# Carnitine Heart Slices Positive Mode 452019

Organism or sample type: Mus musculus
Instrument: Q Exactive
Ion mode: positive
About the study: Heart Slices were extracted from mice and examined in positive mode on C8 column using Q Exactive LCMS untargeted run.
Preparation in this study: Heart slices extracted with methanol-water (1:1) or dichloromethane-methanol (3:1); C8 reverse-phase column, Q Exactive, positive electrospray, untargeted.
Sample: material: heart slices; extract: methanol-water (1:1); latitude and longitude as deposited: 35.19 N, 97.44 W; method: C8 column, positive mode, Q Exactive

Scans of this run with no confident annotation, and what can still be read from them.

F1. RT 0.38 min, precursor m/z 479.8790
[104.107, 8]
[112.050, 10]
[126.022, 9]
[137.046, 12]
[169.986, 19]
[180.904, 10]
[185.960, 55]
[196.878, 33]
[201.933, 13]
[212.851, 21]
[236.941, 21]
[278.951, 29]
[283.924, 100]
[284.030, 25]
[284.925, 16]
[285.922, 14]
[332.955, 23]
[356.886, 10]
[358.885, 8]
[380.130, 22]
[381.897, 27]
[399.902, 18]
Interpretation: Likely inorganic or metal-containing ion.

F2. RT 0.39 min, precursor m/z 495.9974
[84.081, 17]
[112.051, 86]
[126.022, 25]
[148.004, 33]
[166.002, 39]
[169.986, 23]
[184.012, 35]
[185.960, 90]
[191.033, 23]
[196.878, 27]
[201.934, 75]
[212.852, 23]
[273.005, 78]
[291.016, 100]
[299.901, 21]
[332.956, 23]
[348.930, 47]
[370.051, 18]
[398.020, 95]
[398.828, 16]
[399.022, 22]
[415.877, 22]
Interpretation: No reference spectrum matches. No formula scored well. By mass alone: 112.051 C4H6N3O+, 84.081 C5H10N+. Commonly read as 84.081 (lysine or pipecolate immonium), though other structures fit.

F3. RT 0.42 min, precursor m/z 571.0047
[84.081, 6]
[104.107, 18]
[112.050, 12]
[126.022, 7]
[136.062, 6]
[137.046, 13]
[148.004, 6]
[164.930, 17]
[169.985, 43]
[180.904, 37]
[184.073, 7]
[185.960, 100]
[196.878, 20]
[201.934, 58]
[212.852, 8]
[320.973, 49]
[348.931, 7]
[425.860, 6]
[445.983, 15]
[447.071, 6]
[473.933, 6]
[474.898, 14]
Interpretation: Likely inorganic or metal-containing ion.

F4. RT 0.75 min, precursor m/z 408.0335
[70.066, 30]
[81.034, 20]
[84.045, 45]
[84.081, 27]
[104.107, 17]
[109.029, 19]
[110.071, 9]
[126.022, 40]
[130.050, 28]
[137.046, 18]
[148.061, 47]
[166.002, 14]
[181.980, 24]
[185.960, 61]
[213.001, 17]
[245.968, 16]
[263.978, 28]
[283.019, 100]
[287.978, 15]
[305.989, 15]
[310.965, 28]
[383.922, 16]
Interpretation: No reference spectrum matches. No formula scored well. By mass alone: 137.046 C5H5N4O+, 130.050 C5H8NO3+, 110.071 C5H8N3+, 109.029 C6H5O2+, 104.107 C5H14NO+, 84.081 C5H10N+, 84.045 C4H6NO+, 81.034 C5H5O+, 70.066 C4H8N+. Commonly read as 104.107 (choline), 84.081 (lysine or pipecolate immonium), 84.045 (glutamate or glutamine fragment), though other structures fit.

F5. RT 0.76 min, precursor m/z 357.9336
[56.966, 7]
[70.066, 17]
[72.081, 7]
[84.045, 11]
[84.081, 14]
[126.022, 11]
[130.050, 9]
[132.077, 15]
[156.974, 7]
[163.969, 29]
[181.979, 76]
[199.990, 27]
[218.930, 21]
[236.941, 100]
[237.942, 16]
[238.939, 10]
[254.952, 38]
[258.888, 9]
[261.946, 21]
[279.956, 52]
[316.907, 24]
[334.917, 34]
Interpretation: Likely inorganic or metal-containing ion.

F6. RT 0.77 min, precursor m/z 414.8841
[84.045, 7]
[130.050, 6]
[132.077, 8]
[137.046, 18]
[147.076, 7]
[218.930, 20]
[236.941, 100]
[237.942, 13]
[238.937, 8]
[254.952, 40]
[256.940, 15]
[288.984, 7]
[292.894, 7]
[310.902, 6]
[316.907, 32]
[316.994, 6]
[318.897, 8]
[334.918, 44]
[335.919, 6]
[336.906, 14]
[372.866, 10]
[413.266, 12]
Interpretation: Likely inorganic or metal-containing ion.

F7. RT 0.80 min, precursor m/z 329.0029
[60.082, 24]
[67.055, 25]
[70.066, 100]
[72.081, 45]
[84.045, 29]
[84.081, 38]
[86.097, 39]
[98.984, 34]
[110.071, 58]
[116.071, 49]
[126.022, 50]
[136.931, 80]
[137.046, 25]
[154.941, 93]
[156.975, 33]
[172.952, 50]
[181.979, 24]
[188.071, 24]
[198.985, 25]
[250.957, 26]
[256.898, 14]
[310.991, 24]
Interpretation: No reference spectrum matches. No formula scored well. Losses from the precursor: C6H6 to 250.957. By mass alone: 116.071 C5H10NO2+, 110.071 C5H8N3+, 86.097 C5H12N+, 84.081 C5H10N+, 84.045 C4H6NO+, 72.081 C4H10N+, 70.066 C4H8N+, 67.055 C5H7+, 60.082 C3H10N+. Commonly read as 110.071 (histidine immonium), 86.097 (leucine or isoleucine immonium), 84.081 (lysine or pipecolate immonium), though other structures fit.

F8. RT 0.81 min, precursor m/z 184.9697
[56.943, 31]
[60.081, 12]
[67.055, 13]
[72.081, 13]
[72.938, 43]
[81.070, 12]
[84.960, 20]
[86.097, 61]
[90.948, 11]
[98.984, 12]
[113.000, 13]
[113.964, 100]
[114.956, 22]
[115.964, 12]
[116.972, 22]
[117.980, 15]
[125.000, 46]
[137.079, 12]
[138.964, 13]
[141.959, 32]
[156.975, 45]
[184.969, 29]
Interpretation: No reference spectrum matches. No formula scored well. Losses from the precursor: CO to 156.975, CH2O2 to 138.964.

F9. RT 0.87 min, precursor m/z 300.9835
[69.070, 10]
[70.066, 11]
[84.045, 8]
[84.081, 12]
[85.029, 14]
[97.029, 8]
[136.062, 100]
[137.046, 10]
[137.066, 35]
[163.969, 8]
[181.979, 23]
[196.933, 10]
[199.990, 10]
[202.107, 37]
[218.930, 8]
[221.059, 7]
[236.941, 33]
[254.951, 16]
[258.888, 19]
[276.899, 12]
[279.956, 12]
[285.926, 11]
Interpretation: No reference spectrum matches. No formula scored well. By mass alone: 97.029 C5H5O2+, 85.029 C4H5O2+, 84.081 C5H10N+, 84.045 C4H6NO+, 70.066 C4H8N+, 69.070 C5H9+.

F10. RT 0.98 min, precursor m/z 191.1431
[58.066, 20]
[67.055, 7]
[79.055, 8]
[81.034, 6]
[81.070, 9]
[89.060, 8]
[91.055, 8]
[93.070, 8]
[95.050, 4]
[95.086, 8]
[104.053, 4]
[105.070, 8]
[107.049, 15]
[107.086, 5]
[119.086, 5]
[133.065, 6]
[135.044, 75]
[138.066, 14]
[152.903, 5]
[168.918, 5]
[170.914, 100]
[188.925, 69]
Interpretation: Tentative composition C13H19O+. Another ion of the same compound would help confirm this. Much of the strong signal is not assigned to this ion.

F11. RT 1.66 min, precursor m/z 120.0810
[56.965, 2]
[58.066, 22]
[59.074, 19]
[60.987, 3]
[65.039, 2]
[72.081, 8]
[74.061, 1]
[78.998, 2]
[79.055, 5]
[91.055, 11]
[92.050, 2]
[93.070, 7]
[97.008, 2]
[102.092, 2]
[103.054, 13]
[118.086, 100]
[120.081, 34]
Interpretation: Ion formula C8H10N+; adduct and structure open.

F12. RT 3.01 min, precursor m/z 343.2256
[55.055, 8] (C4H7+)
[57.034, 11] (C3H5O+)
[57.071, 44] (C4H9+)
[67.055, 15] (C5H7+)
[69.071, 10] (C5H9+)
[71.086, 28] (C5H11+)
[79.055, 8] (C6H7+)
[81.070, 18] (C6H9+)
[83.086, 6] (C6H11+)
[85.029, 5] (C4H5O2+)
[85.102, 13] (C6H13+)
[91.055, 9] (C7H7+)
[93.070, 7] (C7H9+)
[95.086, 17] (C7H11+)
[97.102, 7] (C7H13+)
[105.070, 6] (C8H9+)
[109.101, 8] (C8H13+)
[119.086, 5] (C9H11+)
[131.086, 6] (C10H11+)
[143.086, 4] (C11H11+)
[341.305, 100]
[343.226, 7] (precursor)
Interpretation: Ion formula C22H31O3+; adduct and structure open.

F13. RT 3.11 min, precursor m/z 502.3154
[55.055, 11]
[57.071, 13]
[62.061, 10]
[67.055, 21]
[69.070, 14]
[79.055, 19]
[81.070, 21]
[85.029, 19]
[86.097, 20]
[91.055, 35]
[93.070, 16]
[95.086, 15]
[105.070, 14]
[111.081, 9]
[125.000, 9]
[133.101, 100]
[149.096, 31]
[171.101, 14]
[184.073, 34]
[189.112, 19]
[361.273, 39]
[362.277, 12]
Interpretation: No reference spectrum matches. No formula scored well. By mass alone: 133.101 C10H13+, 105.070 C8H9+, 95.086 C7H11+, 93.070 C7H9+, 91.055 C7H7+, 86.097 C5H12N+, 85.029 C4H5O2+, 81.070 C6H9+, 79.055 C6H7+, 69.070 C5H9+, 67.055 C5H7+, 62.061 C2H8NO+, 57.071 C4H9+, 55.055 C4H7+. Commonly read as 91.055 (benzyl or tropylium), though other structures fit.

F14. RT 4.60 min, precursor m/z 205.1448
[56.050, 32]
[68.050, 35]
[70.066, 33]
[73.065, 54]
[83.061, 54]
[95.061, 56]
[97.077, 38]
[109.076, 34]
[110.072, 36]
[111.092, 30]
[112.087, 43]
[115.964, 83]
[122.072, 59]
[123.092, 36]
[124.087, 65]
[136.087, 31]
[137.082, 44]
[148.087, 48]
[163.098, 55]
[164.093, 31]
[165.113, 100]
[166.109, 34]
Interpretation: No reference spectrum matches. No formula scored well. Losses from the precursor: C3H6 to 163.098, C5H8 to 137.082. By mass alone: 148.087 C8H10N3+, 136.087 C7H10N3+, 124.087 C6H10N3+, 123.092 C7H11N2+, 122.072 C6H8N3+, 112.087 C5H10N3+, 111.092 C6H11N2+, 110.072 C5H8N3+, 109.076 C6H9N2+, 97.077 C5H9N2+, 95.061 C5H7N2+, 83.061 C4H7N2+, 73.065 C4H9O+, 70.066 C4H8N+, 68.050 C4H6N+, 56.050 C3H6N+. Commonly read as 110.072 (histidine immonium), 70.066 (proline immonium), though other structures fit.

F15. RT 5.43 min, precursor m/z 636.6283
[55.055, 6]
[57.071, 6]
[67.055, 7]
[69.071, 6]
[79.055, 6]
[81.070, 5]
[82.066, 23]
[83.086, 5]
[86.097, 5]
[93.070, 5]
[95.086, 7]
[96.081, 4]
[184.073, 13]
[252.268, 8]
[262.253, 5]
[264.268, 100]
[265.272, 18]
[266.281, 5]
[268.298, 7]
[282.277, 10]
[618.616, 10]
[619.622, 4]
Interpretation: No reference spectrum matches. No formula scored well. By mass alone: 95.086 C7H11+, 86.097 C5H12N+, 82.066 C5H8N+, 79.055 C6H7+, 69.071 C5H9+, 67.055 C5H7+, 57.071 C4H9+, 55.055 C4H7+.
